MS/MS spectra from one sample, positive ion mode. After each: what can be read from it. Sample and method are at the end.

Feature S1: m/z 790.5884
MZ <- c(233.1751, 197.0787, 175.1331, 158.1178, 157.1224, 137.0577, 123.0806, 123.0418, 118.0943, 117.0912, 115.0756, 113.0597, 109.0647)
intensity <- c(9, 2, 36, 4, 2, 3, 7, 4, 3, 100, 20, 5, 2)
annotation <- c("C12H25O4+", NA, "C9H19O3+", NA, NA, NA, "C8H11O+", NA, NA, "C6H13O2+", "C6H11O2+", "C6H9O2+", NA)
What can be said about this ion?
[M+NH4]+ of C39H80O14, probably CC(O)COC(C)COC(C)COC(C)COC(C)COC(C)COC(C)COC(C)COC(C)COC(C)COC(C)COC(C)COC(C)CO. Likely class: Organooxygen compounds. Retention 7.1 min.
Candidates for C39H80O14 [M+NH4]+, with the chance of each: CC(O)COC(C)COC(C)COC(C)COC(C)COC(C)COC(C)COC(C)COC(C)COC(C)COC(C)COC(C)COC(C)CO (0.74) | not listed (0.26)

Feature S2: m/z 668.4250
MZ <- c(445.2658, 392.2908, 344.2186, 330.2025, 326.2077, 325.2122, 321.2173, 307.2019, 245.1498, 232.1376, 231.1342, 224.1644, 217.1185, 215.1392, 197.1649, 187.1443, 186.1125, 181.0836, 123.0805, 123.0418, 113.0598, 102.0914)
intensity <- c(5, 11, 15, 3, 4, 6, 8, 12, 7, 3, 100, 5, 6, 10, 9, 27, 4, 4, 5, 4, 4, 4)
annotation <- c("C20H37N4O7+", "C22H38N3O3+", "C16H30N3O5+", NA, "C16H28N3O4+", "C17H29N2O4+", "C18H29N2O3+", "C17H27N2O3+", "C11H21N2O4+", NA, "C10H19N2O4+", "C13H22NO2+", "C9H17N2O4+", "C10H19N2O3+", "C11H21N2O+", "C9H19N2O2+", NA, NA, "C8H11O+", NA, "C6H9O2+", NA)
Annotation?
Ion C33H58N5O9+, likely [M+H]+ of C33H57N5O9; structure open. Retention 7.2 min.

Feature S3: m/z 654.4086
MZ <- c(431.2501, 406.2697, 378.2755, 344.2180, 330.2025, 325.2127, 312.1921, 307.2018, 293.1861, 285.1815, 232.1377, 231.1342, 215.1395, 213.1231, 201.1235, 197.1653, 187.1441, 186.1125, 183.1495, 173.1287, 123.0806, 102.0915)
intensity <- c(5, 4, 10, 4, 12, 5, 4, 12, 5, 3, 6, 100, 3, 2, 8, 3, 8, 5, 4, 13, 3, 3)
annotation <- c("C19H35N4O7+", NA, "C21H36N3O3+", NA, "C15H28N3O5+", "C17H29N2O4+", "C15H26N3O4+", "C17H27N2O3+", "C16H25N2O3+", NA, NA, "C10H19N2O4+", NA, NA, NA, NA, "C9H19N2O2+", "C9H16NO3+", "C10H19N2O+", "C8H17N2O2+", NA, NA)
Identity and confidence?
Ion C32H56N5O9+, likely [M+H]+ of C32H55N5O9; structure open. Retention 6.9 min.

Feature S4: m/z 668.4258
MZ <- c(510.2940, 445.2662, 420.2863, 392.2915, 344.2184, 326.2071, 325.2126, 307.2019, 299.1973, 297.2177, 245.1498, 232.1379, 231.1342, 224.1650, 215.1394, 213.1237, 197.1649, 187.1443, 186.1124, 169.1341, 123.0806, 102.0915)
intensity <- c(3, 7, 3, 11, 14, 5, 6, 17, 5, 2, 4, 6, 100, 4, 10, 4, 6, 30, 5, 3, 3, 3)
annotation <- c(NA, "C20H37N4O7+", NA, "C22H38N3O3+", "C16H30N3O5+", "C16H28N3O4+", "C17H29N2O4+", "C17H27N2O3+", "C15H27N2O4+", NA, NA, NA, "C10H19N2O4+", "C13H22NO2+", "C10H19N2O3+", NA, "C11H21N2O+", "C9H19N2O2+", "C9H16NO3+", NA, NA, NA)
Which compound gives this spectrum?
Ion C33H58N5O9+, likely [M+H]+ of C33H57N5O9; structure open. Retention 7.1 min.

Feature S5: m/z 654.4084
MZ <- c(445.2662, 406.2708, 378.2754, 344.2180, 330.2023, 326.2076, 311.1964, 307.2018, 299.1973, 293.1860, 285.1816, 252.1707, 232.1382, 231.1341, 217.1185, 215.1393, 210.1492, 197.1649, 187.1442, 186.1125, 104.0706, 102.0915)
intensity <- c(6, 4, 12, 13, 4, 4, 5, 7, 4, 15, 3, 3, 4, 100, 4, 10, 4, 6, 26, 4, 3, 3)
annotation <- c("C20H37N4O7+", NA, "C21H36N3O3+", "C16H30N3O5+", "C15H28N3O5+", NA, "C16H27N2O4+", "C17H27N2O3+", "C15H27N2O4+", "C16H25N2O3+", NA, NA, NA, "C10H19N2O4+", NA, "C10H19N2O3+", "C12H20NO2+", "C11H21N2O+", "C9H19N2O2+", "C9H16NO3+", NA, NA)
Which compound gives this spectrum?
Ion C32H56N5O9+, likely [M+H]+ of C32H55N5O9; structure open. A better scan would help confirm this. Retention 6.9 min.

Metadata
Organism or sample type: Streptomyces sp.
MS platform: Q Exactive
Run details: extract: methanol; medium: ISP-2 agar; method: C18 reversed phase, positive mode DDA, Q Exactive; time: 14 days; material: culture extract
Data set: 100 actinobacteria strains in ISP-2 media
